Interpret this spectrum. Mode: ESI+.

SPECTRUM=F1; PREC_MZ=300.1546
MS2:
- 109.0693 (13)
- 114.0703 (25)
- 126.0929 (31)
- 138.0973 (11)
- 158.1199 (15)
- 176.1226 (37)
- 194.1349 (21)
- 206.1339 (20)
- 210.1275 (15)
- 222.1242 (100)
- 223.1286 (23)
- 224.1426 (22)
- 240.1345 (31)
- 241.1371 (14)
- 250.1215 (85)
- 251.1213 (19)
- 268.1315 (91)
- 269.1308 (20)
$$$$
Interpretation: Precursor loses C2H4O2 to 240.1345. Small ions: 126.0929 C7H12NO+. Formula: undetermined. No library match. Retention 2.6 min.

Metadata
Source given for the study: animalia
Acquired on: maXis
Preparation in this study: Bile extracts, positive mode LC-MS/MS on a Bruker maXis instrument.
Method: positive mode LC-MS/MS, maXis
Material: bile
Title: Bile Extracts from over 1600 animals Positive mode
